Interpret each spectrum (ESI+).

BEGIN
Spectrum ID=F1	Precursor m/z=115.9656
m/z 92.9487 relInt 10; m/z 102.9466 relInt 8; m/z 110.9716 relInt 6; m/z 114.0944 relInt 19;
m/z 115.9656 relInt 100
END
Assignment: Likely inorganic or metal-containing ion. This scan alone may not settle the call. Retention time: 12.7 min.

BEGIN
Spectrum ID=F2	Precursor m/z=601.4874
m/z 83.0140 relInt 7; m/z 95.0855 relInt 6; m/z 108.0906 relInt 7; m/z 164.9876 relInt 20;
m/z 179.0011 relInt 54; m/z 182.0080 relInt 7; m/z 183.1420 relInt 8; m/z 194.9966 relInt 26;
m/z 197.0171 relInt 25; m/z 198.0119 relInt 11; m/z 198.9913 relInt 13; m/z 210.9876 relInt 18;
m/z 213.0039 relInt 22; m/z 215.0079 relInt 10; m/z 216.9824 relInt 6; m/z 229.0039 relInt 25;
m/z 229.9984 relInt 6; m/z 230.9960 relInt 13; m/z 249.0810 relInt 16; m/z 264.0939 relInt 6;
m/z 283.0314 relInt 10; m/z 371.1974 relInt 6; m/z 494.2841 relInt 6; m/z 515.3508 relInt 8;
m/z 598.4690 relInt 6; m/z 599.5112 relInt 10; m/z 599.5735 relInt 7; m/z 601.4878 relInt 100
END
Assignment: Unassigned. Retention time: 12.8 min.

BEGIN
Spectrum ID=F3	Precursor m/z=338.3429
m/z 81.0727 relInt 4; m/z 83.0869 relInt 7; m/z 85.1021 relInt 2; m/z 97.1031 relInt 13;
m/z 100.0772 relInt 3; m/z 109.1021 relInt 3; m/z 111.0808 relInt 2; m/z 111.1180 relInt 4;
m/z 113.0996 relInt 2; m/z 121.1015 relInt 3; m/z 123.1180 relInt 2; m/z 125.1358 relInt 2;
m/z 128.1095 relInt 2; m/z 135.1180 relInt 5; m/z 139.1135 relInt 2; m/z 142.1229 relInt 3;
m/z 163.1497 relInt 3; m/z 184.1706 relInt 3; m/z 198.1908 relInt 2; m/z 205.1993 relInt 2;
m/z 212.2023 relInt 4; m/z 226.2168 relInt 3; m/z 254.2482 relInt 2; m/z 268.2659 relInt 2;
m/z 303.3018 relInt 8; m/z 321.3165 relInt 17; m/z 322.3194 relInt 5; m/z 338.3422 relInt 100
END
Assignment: Not annotated. Retention time: 12.8 min.

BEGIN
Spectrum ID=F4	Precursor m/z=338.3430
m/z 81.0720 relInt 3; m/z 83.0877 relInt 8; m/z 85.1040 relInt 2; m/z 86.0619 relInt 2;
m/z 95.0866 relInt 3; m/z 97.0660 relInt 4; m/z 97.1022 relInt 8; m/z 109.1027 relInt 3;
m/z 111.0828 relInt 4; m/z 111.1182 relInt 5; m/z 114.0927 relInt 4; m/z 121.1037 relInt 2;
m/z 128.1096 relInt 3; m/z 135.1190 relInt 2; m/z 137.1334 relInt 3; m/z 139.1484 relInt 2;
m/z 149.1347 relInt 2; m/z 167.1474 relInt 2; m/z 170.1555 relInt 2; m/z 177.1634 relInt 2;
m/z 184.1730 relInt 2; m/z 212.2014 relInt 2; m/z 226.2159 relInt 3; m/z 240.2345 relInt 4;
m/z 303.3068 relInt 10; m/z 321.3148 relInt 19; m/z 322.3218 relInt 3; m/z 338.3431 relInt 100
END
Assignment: Ion formula C22H44NO+; adduct and structure open. This scan alone may not settle the call. Retention time: 12.8 min.

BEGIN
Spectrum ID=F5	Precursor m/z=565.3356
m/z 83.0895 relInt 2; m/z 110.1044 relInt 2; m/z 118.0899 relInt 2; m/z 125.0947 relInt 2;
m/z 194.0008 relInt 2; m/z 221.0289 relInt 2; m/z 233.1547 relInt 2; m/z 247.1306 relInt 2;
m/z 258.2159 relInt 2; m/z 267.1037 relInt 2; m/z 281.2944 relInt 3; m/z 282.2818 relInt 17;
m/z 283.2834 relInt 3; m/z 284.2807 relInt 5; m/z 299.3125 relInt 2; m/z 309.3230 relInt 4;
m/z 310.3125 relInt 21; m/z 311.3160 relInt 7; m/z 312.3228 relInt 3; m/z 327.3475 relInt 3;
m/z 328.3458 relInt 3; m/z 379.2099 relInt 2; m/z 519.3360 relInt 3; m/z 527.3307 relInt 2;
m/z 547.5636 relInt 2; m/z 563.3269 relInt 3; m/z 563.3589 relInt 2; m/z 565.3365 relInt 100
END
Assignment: Mass differences fit CH2O2 to 519.3360. Retention time: 12.8 min.

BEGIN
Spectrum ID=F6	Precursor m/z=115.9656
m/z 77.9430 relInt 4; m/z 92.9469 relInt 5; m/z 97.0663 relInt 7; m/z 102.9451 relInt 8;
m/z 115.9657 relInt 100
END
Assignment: Likely inorganic or metal-containing ion. Retention time: 12.8 min.

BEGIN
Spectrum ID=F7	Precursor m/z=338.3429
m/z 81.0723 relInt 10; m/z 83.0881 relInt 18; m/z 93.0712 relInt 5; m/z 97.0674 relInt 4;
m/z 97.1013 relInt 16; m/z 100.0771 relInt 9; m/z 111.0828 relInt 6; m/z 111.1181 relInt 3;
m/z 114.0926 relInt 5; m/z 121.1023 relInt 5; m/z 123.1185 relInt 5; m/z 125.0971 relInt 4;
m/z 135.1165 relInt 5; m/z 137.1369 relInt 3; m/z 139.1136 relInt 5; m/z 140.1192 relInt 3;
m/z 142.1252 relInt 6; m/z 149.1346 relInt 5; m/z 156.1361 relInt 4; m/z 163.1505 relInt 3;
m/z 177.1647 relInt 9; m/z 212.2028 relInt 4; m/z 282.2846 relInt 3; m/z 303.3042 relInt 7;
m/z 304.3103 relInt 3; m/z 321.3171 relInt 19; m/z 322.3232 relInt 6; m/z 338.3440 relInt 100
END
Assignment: Likely formula C22H43NO ([M+H]+, ion C22H44NO+). Retention time: 12.8 min.

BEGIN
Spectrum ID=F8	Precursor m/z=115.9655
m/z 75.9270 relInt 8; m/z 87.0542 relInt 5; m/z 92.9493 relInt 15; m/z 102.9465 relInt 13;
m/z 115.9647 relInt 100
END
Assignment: Likely inorganic or metal-containing ion. Retention time: 12.8 min.

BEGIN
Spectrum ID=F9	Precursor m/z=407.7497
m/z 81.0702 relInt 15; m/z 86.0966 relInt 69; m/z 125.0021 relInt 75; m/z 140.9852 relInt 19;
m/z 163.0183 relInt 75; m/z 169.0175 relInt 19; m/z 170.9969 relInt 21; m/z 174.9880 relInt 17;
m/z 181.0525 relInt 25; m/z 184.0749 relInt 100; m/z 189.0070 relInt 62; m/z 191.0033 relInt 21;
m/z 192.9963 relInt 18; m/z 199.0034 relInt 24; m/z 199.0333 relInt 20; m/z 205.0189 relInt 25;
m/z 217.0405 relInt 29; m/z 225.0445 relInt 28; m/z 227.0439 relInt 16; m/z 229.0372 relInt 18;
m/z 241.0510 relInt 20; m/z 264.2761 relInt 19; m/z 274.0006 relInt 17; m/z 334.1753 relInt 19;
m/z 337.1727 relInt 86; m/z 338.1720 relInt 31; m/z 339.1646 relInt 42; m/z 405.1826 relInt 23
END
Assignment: No annotation. Retention time: 12.9 min.

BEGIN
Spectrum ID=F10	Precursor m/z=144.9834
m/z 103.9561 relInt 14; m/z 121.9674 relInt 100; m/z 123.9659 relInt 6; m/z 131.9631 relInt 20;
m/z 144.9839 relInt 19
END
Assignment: Tentative composition C5H2N2NaS+. This spectrum alone may not be enough to confirm it. Much of the strong signal is not assigned to this ion. Retention time: 13.0 min.

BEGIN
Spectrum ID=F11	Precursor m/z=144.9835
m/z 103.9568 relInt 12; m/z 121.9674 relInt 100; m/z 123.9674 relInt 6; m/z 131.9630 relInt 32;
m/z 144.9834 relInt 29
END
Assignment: Likely inorganic or metal-containing ion. Retention time: 13.0 min.

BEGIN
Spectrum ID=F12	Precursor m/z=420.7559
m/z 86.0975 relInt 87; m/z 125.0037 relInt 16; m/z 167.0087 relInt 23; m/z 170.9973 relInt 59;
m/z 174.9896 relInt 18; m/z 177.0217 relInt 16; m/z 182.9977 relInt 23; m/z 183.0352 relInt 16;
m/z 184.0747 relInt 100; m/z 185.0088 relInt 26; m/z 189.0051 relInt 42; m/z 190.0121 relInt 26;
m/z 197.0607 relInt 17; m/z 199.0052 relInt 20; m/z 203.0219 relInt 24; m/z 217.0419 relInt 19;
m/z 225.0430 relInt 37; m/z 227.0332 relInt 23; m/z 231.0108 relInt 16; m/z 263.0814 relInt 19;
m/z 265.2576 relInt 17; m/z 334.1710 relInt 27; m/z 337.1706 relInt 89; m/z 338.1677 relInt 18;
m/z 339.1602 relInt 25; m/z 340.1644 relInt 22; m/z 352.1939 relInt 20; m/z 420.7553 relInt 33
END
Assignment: No annotation. Retention time: 13.1 min.

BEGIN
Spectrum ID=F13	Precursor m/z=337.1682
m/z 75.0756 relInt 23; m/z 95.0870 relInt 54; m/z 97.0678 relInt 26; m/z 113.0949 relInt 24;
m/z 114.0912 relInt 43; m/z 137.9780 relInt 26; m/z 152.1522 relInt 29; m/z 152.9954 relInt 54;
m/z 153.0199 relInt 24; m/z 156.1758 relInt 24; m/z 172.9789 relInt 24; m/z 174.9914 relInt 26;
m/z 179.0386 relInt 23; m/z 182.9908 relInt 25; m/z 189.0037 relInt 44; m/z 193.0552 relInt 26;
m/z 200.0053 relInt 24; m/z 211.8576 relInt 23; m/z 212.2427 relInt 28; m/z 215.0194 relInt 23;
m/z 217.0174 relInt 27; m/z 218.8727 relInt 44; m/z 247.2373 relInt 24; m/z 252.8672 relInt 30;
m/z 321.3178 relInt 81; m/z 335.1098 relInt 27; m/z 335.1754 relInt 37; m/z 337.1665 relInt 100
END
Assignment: No annotation. Retention time: 13.1 min.

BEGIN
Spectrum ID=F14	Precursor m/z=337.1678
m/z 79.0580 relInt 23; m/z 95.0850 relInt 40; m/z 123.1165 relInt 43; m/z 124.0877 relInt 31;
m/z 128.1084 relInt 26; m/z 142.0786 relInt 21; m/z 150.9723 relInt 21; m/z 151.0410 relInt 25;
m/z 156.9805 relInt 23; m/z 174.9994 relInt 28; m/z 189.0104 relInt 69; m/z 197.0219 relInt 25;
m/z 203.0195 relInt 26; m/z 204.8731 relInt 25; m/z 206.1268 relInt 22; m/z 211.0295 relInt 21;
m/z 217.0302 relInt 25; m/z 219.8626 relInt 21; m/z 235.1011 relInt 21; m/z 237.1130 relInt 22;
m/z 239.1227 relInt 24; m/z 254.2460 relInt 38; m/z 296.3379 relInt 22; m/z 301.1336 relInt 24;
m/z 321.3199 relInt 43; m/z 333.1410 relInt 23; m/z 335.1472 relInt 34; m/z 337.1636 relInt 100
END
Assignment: Unknown. Retention time: 13.2 min.

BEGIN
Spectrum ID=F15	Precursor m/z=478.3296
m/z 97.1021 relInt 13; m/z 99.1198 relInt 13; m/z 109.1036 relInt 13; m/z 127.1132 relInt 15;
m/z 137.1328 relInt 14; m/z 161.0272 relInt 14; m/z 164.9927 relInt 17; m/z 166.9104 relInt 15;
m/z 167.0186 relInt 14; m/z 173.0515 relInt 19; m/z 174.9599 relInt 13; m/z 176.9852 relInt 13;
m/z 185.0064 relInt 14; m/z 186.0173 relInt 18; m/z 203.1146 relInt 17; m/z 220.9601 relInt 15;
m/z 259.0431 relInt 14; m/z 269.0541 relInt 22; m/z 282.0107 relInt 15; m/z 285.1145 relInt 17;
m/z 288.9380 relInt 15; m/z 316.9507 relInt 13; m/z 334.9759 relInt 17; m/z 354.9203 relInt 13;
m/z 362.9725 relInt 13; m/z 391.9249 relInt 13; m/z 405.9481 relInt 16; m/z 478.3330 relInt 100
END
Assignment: Tentative composition C24H49NO6P+. This scan alone may not settle the call. Much of the strong signal is not assigned to this ion. Retention time: 13.2 min.

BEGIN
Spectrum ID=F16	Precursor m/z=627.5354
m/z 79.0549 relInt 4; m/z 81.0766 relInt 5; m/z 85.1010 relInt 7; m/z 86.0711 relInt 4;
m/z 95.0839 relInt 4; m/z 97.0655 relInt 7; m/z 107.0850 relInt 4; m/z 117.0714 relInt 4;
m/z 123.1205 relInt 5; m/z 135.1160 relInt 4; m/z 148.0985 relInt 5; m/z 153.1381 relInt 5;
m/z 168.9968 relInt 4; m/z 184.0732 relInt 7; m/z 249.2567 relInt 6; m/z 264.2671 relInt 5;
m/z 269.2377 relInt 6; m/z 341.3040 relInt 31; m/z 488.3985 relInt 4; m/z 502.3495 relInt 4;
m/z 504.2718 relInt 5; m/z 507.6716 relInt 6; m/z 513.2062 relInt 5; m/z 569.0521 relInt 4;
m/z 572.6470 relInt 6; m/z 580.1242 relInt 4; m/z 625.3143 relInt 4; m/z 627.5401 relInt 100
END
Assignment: Tentative composition C41H71O4+. This scan alone may not settle the call. Retention time: 13.2 min.

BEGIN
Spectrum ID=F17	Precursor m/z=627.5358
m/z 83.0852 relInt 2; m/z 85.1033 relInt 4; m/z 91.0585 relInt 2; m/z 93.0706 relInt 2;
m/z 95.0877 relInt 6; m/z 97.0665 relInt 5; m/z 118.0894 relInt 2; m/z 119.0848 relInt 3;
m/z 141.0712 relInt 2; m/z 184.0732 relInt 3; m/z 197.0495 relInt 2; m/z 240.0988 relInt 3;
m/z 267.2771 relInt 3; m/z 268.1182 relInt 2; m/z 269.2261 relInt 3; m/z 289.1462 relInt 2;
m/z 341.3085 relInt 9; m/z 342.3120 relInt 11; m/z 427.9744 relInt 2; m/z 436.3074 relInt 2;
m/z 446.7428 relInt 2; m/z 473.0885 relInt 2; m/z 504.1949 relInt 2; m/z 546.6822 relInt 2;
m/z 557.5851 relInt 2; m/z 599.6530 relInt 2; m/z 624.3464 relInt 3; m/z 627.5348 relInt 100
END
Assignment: Not annotated. Retention time: 13.2 min.

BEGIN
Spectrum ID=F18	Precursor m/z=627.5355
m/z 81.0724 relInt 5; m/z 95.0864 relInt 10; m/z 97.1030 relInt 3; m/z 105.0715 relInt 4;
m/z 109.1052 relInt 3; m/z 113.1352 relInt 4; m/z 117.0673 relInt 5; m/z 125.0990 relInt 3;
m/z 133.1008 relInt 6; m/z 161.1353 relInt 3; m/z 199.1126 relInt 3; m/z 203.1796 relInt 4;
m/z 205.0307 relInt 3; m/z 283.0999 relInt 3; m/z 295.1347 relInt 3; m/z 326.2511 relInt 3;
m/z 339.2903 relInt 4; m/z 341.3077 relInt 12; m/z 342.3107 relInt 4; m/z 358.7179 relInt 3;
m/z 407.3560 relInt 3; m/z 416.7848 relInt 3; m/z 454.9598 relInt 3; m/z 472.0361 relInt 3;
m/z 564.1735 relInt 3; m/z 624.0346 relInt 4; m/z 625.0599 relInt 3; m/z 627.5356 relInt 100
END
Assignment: No annotation. Retention time: 13.3 min.

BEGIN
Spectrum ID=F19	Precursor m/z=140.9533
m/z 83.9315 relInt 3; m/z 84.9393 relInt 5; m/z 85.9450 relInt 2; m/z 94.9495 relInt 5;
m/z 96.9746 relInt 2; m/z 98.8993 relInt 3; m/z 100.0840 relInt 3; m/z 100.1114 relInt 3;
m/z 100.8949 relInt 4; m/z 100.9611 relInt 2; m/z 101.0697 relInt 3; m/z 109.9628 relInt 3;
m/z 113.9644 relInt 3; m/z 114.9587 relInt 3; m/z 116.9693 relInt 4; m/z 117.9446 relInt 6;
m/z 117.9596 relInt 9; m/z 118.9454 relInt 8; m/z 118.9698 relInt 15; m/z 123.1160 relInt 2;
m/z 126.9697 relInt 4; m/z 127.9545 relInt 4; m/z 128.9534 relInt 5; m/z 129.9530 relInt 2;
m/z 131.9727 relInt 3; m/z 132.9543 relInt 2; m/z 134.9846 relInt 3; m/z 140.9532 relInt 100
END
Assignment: Likely inorganic or metal-containing ion. Retention time: 13.3 min.

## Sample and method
Instrument: maXis 4G
Run type: blank
Dataset: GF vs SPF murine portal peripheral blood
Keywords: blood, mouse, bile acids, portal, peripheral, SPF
